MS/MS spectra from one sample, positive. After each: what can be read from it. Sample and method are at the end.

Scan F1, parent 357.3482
357.3526	188 C21H45N2O2+ precursor
296.2954	999 C19H38NO+ (loss of C2H7NO)
115.0868	26
Result: Ion C21H45N2O2+, likely [M+H]+ of C21H44N2O2; structure open. tR 8.1 min.
Chance of each structure for C21H44N2O2 [M+H]+: 0.30 3-(hexadecanoylamino)-N,N-dimethylpropan-1-amine oxide, CCCCCCCCCCCCCCCC(=O)NCCC[N+](C)(C)[O-] | 0.07 N-[2-(2-hydroxyethylamino)ethyl]heptadecanamide, CCCCCCCCCCCCCCCCC(=O)NCCNCCO | 0.04 N-[3-(2-hydroxyethylamino)propyl]hexadecanamide, CCCCCCCCCCCCCCCC(=O)NCCCNCCO | 0.59 none of these

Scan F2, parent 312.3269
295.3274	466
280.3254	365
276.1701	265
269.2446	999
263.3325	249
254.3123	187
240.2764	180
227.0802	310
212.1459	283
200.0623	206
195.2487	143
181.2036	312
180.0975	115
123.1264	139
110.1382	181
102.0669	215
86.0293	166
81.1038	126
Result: Composition C20H42NO+; not identified further. This scan alone may not settle the call. Much of the strong signal is not assigned to this ion. tR 8.5 min.

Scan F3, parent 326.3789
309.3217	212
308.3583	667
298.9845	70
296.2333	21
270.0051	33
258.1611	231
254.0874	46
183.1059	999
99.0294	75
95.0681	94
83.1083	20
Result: Ion formula probably C22H48N+. Much of the strong signal is not assigned to this ion. tR 8.2 min.

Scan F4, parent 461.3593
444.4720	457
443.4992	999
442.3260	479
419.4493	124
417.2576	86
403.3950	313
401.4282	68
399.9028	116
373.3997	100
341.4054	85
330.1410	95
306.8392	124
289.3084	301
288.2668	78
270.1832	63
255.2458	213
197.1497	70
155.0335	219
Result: Ion formula probably C24H49N2O6+. This ion alone may not settle the call. Much of the strong signal is not assigned to this ion. tR 8.2 min.

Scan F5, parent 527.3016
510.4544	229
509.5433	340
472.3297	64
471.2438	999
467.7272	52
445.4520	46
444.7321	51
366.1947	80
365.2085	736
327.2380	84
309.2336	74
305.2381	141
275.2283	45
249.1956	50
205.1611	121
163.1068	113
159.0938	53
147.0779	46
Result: Ion formula probably C31H43O7+. This scan alone may not settle the call. Much of the strong signal is not assigned to this ion. tR 8.3 min.

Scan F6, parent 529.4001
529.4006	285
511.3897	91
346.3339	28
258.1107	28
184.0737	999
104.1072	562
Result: Candidate ion formulas, none certain: C32H53N2O4+ (87% of fragment height). The first would be C32H52N2O4 as [M+H]+. Assuming C32H53N2O4+: fragment formulas: 511.3897 C32H51N2O3+, 104.1072 C5H14NO+. tR 8.2 min.

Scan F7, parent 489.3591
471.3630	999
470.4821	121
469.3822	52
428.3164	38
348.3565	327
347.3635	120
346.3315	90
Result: Composition C30H49O5+; not identified further. This scan alone may not settle the call. Much of the strong signal is not assigned to this ion. tR 8.1 min.

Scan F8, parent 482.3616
482.3620	360 C24H53NO6P+ precursor
184.0737	191 C5H15NO4P+
125.0002	35
104.1072	999 C5H14NO+
Result: Likely the lipid LPC O-16:0 (C24H52NO6P, [M+H]+). tR 8.4 min.

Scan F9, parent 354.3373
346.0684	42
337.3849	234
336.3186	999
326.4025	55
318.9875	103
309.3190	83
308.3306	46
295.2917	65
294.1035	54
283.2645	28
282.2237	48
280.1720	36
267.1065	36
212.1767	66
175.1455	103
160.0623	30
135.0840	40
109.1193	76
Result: Ion formula probably C22H44NO2+. Much of the strong signal is not assigned to this ion. tR 8.3 min.

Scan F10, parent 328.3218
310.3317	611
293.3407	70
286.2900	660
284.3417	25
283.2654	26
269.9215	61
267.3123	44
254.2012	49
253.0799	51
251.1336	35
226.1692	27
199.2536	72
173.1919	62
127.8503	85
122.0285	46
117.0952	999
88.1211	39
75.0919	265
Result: Ion formula probably C20H42NO2+. Much of the strong signal is not assigned to this ion. tR 8.3 min.

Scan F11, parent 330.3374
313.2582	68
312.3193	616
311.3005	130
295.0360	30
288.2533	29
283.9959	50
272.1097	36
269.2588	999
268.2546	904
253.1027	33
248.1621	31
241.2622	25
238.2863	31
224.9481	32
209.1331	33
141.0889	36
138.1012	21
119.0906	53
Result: Ion formula probably C20H44NO2+. Much of the strong signal is not assigned to this ion. tR 8.4 min.

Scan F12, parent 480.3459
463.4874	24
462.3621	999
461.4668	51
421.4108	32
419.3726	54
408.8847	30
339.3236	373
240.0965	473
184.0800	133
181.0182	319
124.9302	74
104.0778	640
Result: Ion formula probably C24H51NO6P+. Much of the strong signal is not assigned to this ion. tR 8.3 min.

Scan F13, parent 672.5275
613.3561	38
489.3553	83
480.0557	22
285.2808	36
221.1396	28
197.2262	22
177.1125	325 C8H17O4+
135.1025	34
133.0862	999 C6H13O3+
131.0709	40 C6H11O3+
117.9550	21
117.0914	102 C6H13O2+
111.1173	44 C8H15+
99.1171	41 C7H15+
97.1014	72 C7H13+
Result: [M+NH4]+ of C34H70O11; a weak lead is CCCCCCCCCCCCCCOCCOCCOCCOCCOCCOCCOCCOCCOCCOCCO or something close to it. Class: Organooxygen compounds. tR 8.5 min.
Chance of each structure for C34H70O11 [M+NH4]+: 0.48 CCCCCCCCCCCCCCOCCOCCOCCOCCOCCOCCOCCOCCOCCOCCO | 0.52 none of these

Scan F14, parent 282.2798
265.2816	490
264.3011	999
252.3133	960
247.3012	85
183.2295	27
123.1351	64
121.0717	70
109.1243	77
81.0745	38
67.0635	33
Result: Ion formula probably C18H36NO+. This scan alone may not settle the call. Much of the strong signal is not assigned to this ion. tR 8.5 min.

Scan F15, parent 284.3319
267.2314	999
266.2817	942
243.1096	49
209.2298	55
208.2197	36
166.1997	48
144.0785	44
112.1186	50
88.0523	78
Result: Ion formula probably C19H42N+. Much of the strong signal is not assigned to this ion. tR 8.5 min.

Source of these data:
Sample origin: Homo sapiens
Instrument: LTQ Orbitrap Velos
Sample metadata: material: cells; strain: HEK293T; treatment: viral protein NSP10 plasmid; time: 48 h
Dataset: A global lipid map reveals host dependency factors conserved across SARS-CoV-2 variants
